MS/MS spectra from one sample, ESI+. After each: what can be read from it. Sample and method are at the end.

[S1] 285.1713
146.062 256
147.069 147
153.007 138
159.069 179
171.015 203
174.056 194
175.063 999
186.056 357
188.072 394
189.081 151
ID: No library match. No confident formula. Observed at 436 s.

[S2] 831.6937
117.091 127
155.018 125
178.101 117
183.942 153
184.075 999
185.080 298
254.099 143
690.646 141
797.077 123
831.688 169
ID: Tentatively the lipid SM 42:0;O4 (C47H97N2O8P, [M+H-H2O]+). Observed at 436 s.

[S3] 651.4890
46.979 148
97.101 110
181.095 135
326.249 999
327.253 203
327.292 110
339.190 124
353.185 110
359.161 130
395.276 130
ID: The ion is C44H63N2O2+. This scan alone may not settle the call. Observed at 437 s.
Assigned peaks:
- 395.276: C30H35+
- 326.249: C22H32NO+
- 97.101: C7H13+

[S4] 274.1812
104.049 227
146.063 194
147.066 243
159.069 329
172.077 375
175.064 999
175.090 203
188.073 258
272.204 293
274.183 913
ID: Likely formula C17H23NO2 ([M+H]+, ion C17H24NO2+). Much of the strong signal is not assigned to this ion. Observed at 440 s.

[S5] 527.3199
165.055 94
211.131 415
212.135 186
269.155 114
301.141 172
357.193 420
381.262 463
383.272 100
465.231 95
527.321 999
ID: [M+Na]+ of C26H48O9; a weak lead is Rha-C10-C10, CCCCCCCC(CC(=O)O)OC(=O)CC(CCCCCCC)OC1OC(C)C(O)C(O)C1O or something close to it. Observed at 441 s.

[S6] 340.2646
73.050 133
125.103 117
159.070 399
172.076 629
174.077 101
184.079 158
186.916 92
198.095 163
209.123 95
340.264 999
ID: Tentative composition C23H34NO+. Observed at 459 s.

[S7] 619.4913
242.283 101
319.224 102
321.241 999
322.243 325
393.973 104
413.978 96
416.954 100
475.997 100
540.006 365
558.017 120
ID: Tentative composition C36H68NaO6+. This scan alone may not settle the call. Observed at 467 s.

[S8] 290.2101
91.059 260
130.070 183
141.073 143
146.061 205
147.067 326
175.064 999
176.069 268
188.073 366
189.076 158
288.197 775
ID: Tentative composition C18H28NO2+. Observed at 470 s.

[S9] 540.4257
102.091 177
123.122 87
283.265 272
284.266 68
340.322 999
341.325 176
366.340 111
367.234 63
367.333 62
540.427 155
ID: Likely formula C31H57NO6 ([M+H]+, ion C31H58NO6+). Likely class: Fatty Acyls. Observed at 471 s.
Possible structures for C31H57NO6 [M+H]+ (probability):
- CCCCCCCCCCCCCCCC(=O)OCCN1C(C)(C)CC(OC(=O)CCC(=O)O)CC1(C)C (in silico), p=23%
- other, p=77%
Assigned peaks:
- 540.427: C31H58NO6+ (precursor)
- 366.340: C23H44NO2+
- 340.322: C21H42NO2+
- 283.265: C18H35O2+
- 102.091: C5H12NO+

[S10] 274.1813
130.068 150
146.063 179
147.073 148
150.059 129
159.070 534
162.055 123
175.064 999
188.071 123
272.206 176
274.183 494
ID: Likely formula C17H23NO2 ([M+H]+, ion C17H24NO2+). Observed at 472 s.

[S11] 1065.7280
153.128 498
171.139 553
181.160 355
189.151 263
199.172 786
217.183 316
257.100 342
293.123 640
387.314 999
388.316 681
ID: Likely formula C28H52O9 ([2M+H]+, ion C56H105O18+). This ion alone may not settle the call. Observed at 489 s.
Assigned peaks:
- 293.123: C12H21O8+
- 257.100: C12H17O6+
- 181.160: C12H21O+
- 171.139: C10H19O2+
- 153.128: C10H17O+

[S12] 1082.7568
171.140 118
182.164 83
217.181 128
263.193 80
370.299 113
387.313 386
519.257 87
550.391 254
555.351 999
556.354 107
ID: The ion is C56H108NO18+. This ion alone may not settle the call. Much of the strong signal is not assigned to this ion. Observed at 491 s.

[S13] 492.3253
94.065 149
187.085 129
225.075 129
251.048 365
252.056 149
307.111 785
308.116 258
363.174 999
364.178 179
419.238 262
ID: Tentative composition C30H42N3O3+. This scan alone may not settle the call. Observed at 493 s.

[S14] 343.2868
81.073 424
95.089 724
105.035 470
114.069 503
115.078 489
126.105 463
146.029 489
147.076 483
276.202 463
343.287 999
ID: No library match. No confident formula. Observed at 494 s.

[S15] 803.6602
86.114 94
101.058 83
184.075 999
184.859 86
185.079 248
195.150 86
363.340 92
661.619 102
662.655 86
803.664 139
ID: Tentative composition C45H92N2O7P+. This scan alone may not settle the call. Observed at 495 s.

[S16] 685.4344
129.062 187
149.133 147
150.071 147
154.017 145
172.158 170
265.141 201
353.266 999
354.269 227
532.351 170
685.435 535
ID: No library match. No confident formula. By mass alone: 149.133 C11H17+. Observed at 496 s.

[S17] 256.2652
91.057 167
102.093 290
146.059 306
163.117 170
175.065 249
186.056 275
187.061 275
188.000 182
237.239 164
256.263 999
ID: Tentative composition C16H34NO+. This scan alone may not settle the call. Much of the strong signal is not assigned to this ion. Observed at 497 s.

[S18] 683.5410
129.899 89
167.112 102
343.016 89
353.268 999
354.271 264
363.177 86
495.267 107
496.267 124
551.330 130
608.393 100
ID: Tentative composition C38H76NaO8+. This scan alone may not settle the call. Observed at 497 s.

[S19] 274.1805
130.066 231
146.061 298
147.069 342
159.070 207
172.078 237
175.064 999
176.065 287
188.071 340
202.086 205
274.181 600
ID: Likely formula C17H23NO2 ([M+H]+, ion C17H24NO2+). Observed at 506 s.

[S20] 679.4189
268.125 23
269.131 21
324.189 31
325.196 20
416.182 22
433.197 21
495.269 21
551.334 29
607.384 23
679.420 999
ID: Tentative composition C39H60NaO8+. This ion alone may not settle the call. Observed at 510 s.
Assigned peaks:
- 679.420: C39H60NaO8+ (precursor)
- 495.269: C28H40NaO6+
- 433.197: C25H30NaO5+

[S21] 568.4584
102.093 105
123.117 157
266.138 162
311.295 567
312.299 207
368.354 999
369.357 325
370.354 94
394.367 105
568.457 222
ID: Likely formula C33H61NO6 ([M+H]+, ion C33H62NO6+). Observed at 515 s.
Possible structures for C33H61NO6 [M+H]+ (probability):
- CCCCCCCCCCCCCCCCCC(=O)OCCN1C(C)(C)CC(OC(=O)CCC(=O)O)CC1(C)C (in silico), p=22%
- other, p=78%
Assigned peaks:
- 568.457: C33H62NO6+ (precursor)
- 394.367: C25H48NO2+
- 368.354: C23H46NO2+
- 311.295: C20H39O2+
- 266.138: C14H20NO4+
- 123.117: C9H15+

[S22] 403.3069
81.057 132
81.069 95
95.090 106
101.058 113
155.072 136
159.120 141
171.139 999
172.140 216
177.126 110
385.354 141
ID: Tentatively Triethylene glycol bis(2-ethylhexanoate), CCCCC(CC)C(=O)OCCOCCOCCOC(=O)C(CC)CCCC (C22H42O6, [M+H]+). Much of the strong signal is not assigned to this ion. Observed at 517 s.

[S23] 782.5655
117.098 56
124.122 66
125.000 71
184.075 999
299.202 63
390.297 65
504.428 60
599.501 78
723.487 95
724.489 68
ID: Tentative composition C44H81NO8P+. Likely class: Glycerophospholipids. Observed at 524 s.
Assigned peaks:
- 724.489: C40H71NO8P+
- 599.501: C39H67O4+
- 299.202: C20H27O2+
- 184.075: C12H10NO+
- 125.000: C2H6O4P+

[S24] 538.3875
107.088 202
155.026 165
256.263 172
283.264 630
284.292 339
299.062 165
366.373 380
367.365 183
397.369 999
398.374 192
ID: Tentative composition C27H57NO7P+. Observed at 532 s.

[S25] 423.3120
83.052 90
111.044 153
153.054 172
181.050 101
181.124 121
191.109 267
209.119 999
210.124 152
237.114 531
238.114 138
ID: Tentative composition C25H43O5+. Observed at 538 s.
Assigned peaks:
- 237.114: C13H17O4+
- 209.119: C12H17O3+
- 181.124: C11H17O2+
- 181.050: C9H9O4+
- 153.054: C8H9O3+
- 111.044: C6H7O2+

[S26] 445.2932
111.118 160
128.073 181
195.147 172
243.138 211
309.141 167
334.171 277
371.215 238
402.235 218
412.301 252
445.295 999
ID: Tentative composition C25H42NaO5+. This ion alone may not settle the call. Observed at 539 s.

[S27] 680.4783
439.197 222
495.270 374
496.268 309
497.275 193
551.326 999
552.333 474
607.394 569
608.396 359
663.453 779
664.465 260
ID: [M+NH4]+ of C42H63O4P, probably Tris(2,4-di-tert-butylphenyl)phosphate, CC(C)(C)c1ccc(OP(=O)(Oc2ccc(C(C)(C)C)cc2C(C)(C)C)Oc2ccc(C(C)(C)C)cc2C(C)(C)C)c(C(C)(C)C)c1. Observed at 541 s.
Possible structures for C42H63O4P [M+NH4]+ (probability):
- Tris(2,4-di-tert-butylphenyl)phosphate, CC(C)(C)c1ccc(OP(=O)(Oc2ccc(C(C)(C)C)cc2C(C)(C)C)Oc2ccc(C(C)(C)C)cc2C(C)(C)C)c(C(C)(C)C)c1, p=80%
- other, p=20%
Assigned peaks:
- 663.453: C42H64O4P+
- 607.394: C38H56O4P+
- 551.326: C34H48O4P+

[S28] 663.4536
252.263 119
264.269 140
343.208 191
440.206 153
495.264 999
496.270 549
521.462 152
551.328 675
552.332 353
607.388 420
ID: Tentatively Tris(2,4-di-tert-butylphenyl)phosphate, CC(C)(C)c1ccc(OP(=O)(Oc2ccc(C(C)(C)C)cc2C(C)(C)C)Oc2ccc(C(C)(C)C)cc2C(C)(C)C)c(C(C)(C)C)c1 (C42H63O4P, [M+H]+). Likely class: Organic phosphoric acids and derivatives. Observed at 544 s.
Possible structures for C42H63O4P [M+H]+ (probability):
- Tris(2,4-di-tert-butylphenyl)phosphate, CC(C)(C)c1ccc(OP(=O)(Oc2ccc(C(C)(C)C)cc2C(C)(C)C)Oc2ccc(C(C)(C)C)cc2C(C)(C)C)c(C(C)(C)C)c1, p=54%
- tris(2,6-ditert-butylphenyl) phosphate, CC(C)(C)c1cccc(C(C)(C)C)c1OP(=O)(Oc1c(C(C)(C)C)cccc1C(C)(C)C)Oc1c(C(C)(C)C)cccc1C(C)(C)C, p=9%
- tris(2,5-ditert-butylphenyl) phosphate, CC(C)(C)c1ccc(C(C)(C)C)c(OP(=O)(Oc2cc(C(C)(C)C)ccc2C(C)(C)C)Oc2cc(C(C)(C)C)ccc2C(C)(C)C)c1, p=4%
- tris(2,3-ditert-butylphenyl) phosphate, CC(C)(C)c1cccc(OP(=O)(Oc2cccc(C(C)(C)C)c2C(C)(C)C)Oc2cccc(C(C)(C)C)c2C(C)(C)C)c1C(C)(C)C, p=3%
- other, p=30%
Assigned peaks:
- 607.388: C38H56O4P+
- 551.328: C34H48O4P+
- 495.264: C30H40O4P+
- 343.208: C25H27O+

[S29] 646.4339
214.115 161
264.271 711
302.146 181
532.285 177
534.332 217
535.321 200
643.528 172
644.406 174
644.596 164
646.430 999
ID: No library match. No confident formula. Observed at 546 s.

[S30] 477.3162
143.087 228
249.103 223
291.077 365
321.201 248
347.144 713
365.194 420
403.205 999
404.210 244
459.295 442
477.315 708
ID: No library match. No confident formula. By mass alone: 143.087 C11H11+. Observed at 549 s.

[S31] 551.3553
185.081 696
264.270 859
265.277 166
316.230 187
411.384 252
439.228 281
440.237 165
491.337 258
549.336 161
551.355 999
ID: Tentative composition C29H52NaO8+. This scan alone may not settle the call. Observed at 560 s.

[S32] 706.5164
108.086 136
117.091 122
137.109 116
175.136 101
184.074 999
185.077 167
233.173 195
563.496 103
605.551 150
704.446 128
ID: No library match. No confident formula. Observed at 564 s.

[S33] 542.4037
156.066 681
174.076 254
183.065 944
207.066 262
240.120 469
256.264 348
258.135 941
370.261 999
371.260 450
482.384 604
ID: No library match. No confident formula. Precursor loses C2H4O2 to 482.384. Observed at 565 s.

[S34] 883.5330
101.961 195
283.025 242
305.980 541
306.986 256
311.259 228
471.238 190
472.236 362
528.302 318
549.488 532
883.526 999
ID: Tentative composition C45H81NaO13P+. The call may need more than this one scan. Observed at 569 s.
Assigned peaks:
- 883.526: C45H81NaO13P+ (precursor)
- 311.259: C19H35O3+

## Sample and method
Study organism: Homo sapiens
MS platform: maXis
Preparation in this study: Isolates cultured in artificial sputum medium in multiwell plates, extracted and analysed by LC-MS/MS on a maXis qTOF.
Sample: material: culture; medium: artificial sputum medium
Project: CF Strains ASM Media
Keywords: Cystic Fibrosis, isolates, pathogen
MassIVE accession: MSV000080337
